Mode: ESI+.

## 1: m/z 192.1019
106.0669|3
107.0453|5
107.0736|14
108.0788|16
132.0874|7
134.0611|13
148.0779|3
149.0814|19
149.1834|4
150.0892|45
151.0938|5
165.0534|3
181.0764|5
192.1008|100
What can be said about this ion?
The ion is C11H14NO2+. This scan alone may not settle the call. RT 2.4 min.

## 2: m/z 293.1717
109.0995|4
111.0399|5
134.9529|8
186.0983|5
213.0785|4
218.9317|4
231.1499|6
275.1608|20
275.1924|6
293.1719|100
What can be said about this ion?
Tentative composition C15H26NaO4+. RT 2.8 min.

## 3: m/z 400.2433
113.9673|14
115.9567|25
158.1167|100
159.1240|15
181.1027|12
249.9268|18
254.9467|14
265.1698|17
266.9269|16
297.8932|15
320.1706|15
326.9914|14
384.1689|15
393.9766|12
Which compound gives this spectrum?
Tentative composition C19H34N3O6+. Some main peaks are unassigned, so the spectrum may be mixed. RT 2.9 min.

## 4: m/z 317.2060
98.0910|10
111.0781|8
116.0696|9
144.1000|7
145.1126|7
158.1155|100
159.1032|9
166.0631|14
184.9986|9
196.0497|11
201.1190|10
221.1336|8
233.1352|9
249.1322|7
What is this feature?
The ion is C15H29N2O5+. This scan alone may not settle the call. Some main peaks are unassigned, so the spectrum may be mixed. RT 3.2 min.

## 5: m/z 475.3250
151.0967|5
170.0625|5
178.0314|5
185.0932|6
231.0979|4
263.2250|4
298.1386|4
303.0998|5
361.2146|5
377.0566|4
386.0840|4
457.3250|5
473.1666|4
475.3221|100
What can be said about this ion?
The ion is C24H44N4NaO4+. Another ion of the same compound would help confirm this. RT 3.2 min.

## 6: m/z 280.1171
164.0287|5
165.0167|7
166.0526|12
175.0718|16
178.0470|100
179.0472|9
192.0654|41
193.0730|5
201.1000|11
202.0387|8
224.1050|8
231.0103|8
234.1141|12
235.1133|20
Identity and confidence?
The ion is C14H18NO5+. This scan alone may not settle the call. Some main peaks are unassigned, so the spectrum may be mixed. RT 3.6 min.

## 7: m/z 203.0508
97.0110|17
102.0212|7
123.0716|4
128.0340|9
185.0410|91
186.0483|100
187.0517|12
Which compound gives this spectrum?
Tentatively Diphenylsulfoxide, [O-][S+](c1ccccc1)c1ccccc1 (C12H10OS, [M+H]+). This scan alone may not settle the call. (p = 0.51). RT 4.1 min.
Assigned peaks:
  97.0110 C5H5S+
  185.0410 C12H9S+ (H2O lost)
Candidates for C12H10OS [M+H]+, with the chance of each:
  Diphenylsulfoxide, [O-][S+](c1ccccc1)c1ccccc1 51%
  none of these 49%

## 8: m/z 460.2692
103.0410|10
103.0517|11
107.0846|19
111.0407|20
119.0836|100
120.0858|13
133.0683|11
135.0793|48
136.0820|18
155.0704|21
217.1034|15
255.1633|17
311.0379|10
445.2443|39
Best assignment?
Tentative composition C26H38NO6+. RT 5.4 min.

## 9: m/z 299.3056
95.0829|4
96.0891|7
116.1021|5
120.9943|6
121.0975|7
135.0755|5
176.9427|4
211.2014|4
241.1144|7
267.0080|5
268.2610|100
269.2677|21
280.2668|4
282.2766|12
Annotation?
[M+H]+ of C18H38N2O; probably N-(4-aminobutyl)tetradecanamide, CCCCCCCCCCCCCC(=O)NCCCCN or a near isomer. This scan alone may not settle the call. (p = 0.73). RT 5.5 min.
Assigned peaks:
  268.2610 C17H34NO+ (CH5N lost)
  282.2766 C18H36NO+ (NH3 lost)

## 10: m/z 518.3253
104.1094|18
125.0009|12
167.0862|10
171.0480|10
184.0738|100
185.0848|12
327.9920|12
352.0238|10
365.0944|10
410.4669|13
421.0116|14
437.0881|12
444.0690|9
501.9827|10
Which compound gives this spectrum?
Ion C26H49NO7P+, likely [M+H]+ of C26H48NO7P; structure open. (p = 0.77). RT 5.5 min.
Assigned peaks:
  125.0009 C2H6O4P+
  167.0862 C13H11+

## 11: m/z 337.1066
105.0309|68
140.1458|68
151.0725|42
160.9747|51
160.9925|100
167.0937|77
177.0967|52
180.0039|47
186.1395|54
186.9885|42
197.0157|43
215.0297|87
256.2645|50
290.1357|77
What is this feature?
Tentative composition C18H18NaO5+. Another ion of the same compound would help confirm this. RT 5.6 min.

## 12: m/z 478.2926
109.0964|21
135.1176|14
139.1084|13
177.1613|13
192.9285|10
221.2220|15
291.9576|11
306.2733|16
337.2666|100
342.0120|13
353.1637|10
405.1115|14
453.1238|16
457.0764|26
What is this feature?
The ion is C23H45NO7P+. Some main peaks are unassigned, so the spectrum may be mixed. RT 5.7 min.

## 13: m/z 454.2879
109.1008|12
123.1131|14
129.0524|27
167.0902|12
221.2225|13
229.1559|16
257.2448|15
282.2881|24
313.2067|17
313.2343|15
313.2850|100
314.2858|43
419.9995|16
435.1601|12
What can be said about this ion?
Tentative composition C21H45NO7P+. This scan alone may not settle the call. RT 6.0 min.

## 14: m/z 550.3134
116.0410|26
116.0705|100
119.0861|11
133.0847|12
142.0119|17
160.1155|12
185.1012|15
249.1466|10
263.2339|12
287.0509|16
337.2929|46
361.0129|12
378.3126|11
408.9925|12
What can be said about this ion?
Small ions: 142.0119 C5H4NO4+, 119.0861 C9H11+, 116.0705 C5H10NO2+. RT 6.0 min.

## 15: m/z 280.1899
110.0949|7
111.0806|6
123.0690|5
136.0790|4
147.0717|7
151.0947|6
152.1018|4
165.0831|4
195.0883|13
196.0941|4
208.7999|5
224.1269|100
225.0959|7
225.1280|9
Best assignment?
Formula candidates: C16H26NO3+ (35% of fragment height). Neutral losses: C4H8 to 224.1269. RT 6.0 min.

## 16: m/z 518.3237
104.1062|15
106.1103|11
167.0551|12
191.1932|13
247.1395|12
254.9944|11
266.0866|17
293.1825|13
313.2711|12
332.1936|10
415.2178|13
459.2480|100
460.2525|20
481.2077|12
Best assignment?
Tentatively the lipid LPC 16:0 (C24H50NO7P, [M+Na]+). (p = 0.65). RT 6.1 min.
Assigned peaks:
  104.1062 C5H14NO+
  313.2711 C19H37O3+
  332.1936 C14H32NNaO4P+
  415.2178 C19H37NaO6P+
  459.2480 C21H41NaO7P+ (C3H9N lost)

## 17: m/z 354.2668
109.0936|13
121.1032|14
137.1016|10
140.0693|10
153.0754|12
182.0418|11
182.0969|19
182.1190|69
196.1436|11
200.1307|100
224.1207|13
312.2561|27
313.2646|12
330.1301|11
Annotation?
Neutral losses: C2H2O to 312.2561. RT 6.1 min.

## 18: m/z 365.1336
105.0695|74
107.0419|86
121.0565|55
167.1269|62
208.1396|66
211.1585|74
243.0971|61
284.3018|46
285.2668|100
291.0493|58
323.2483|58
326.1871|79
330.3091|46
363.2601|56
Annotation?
The ion is C20H22NaO5+. Another ion of the same compound would help confirm this. RT 6.3 min.

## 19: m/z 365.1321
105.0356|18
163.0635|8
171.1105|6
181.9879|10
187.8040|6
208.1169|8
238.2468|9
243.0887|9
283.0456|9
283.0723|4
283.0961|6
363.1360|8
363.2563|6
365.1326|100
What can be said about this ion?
The ion is C20H22NaO5+. Another ion of the same compound would help confirm this. RT 6.3 min.

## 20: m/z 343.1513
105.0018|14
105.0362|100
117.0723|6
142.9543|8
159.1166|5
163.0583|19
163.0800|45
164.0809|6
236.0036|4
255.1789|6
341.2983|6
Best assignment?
The ion is C20H23O5+. This scan alone may not settle the call. Some main peaks are unassigned, so the spectrum may be mixed. RT 6.3 min.

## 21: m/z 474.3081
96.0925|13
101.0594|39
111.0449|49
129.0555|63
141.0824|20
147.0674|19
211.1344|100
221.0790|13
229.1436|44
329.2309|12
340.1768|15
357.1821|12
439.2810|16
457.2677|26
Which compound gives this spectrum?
The ion is C24H44NO8+. This scan alone may not settle the call. (p = 0.94). RT 6.3 min.
Assigned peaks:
  101.0594 C5H9O2+
  111.0449 C6H7O2+
  129.0555 C6H9O3+
  221.0790 C12H13O4+
  229.1436 C12H21O4+
  329.2309 C18H33O5+

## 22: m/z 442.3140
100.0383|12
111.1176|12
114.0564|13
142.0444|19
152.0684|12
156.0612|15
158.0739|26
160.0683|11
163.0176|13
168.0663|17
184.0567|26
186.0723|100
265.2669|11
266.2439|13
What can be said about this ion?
Tentative composition C24H44NO6+. This scan alone may not settle the call. Some main peaks are unassigned, so the spectrum may be mixed. RT 6.4 min.

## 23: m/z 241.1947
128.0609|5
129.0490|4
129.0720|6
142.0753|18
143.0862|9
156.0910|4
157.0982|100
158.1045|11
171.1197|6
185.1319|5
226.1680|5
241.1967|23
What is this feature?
Tentative composition C18H25+. May be an in-source fragment. Some main peaks are unassigned, so the spectrum may be mixed. RT 6.7 min.

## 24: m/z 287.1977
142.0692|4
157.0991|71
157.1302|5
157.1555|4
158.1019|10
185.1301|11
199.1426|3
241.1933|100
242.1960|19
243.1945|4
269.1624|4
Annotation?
Tentative composition C19H27O2+. Another ion of the same compound would help confirm this. Some main peaks are unassigned, so the spectrum may be mixed. RT 6.7 min.

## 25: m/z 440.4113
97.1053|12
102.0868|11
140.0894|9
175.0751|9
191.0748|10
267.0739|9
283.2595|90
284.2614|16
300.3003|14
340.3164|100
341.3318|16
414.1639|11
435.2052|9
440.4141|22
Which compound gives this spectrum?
The ion is C27H54NO3+. This scan alone may not settle the call. Some main peaks are unassigned, so the spectrum may be mixed. RT 6.8 min.

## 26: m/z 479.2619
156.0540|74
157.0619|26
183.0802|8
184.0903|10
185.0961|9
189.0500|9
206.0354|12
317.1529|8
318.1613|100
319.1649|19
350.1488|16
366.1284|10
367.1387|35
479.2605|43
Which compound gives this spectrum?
Tentative composition C25H44NaO3S2+. (p = 0.65). RT 6.8 min.
Assigned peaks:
  157.0619 C9H10NaO+
  317.1529 C17H26NaO2S+
  367.1387 C17H28NaO3S2+
  479.2605 C25H44NaO3S2+ precursor

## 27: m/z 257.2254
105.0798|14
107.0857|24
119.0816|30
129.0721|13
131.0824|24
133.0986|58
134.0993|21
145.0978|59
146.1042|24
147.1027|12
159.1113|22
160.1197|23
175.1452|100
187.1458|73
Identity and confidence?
Small ions: 107.0857 C8H11+. RT 7.1 min.

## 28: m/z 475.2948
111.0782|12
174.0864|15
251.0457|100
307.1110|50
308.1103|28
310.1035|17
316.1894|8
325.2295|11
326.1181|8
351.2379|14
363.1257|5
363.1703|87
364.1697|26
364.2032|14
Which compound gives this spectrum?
Ion C28H44O4P+, likely [M+H]+ of C28H43O4P; structure open. This scan alone may not settle the call. (p = 0.70). RT 7.2 min.
Assigned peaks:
  251.0457 C12H12O4P+
  307.1110 C16H20O4P+
  363.1703 C20H28O4P+
Candidates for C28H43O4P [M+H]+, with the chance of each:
  CC(C)(C)CC(C)(C)c1ccc(OP(=O)(O)Oc2ccc(C(C)(C)CC(C)(C)C)cc2)cc1 19%
  bis(4-tert-butylphenyl) 2-ethylhexyl phosphate, CCCCC(CC)COP(=O)(Oc1ccc(C(C)(C)C)cc1)Oc1ccc(C(C)(C)C)cc1 5%
  bis(4-octylphenyl) hydrogen phosphate, CCCCCCCCc1ccc(OP(=O)(O)Oc2ccc(CCCCCCCC)cc2)cc1 3%
  bis(2,4-ditert-butylphenyl) hydrogen phosphate, CC(C)(C)c1ccc(OP(=O)(O)Oc2ccc(C(C)(C)C)cc2C(C)(C)C)c(C(C)(C)C)c1 3%
  none of these 70%

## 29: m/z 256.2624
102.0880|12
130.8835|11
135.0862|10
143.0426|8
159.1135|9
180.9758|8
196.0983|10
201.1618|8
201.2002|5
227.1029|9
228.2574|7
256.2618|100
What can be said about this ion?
Tentative composition C16H34NO+. This scan alone may not settle the call. RT 7.2 min.

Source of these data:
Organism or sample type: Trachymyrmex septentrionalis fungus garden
Mass spectrometer: maXis
Study design: Fungus gardens of the ant Trachymyrmex septentrionalis were extracted and profiled by LC-MS/MS for metabolomics. Samples are numbered fungus garden extracts with no explicit treatment groups, alongside methanol blanks and standard mixes.
Material: fungus garden
Method: C18 UHPLC, maXis Q-TOF ESI
Extract: DCM:MeOH 2:1
Dataset: 20180213 NSF FGA metadata MassIVE
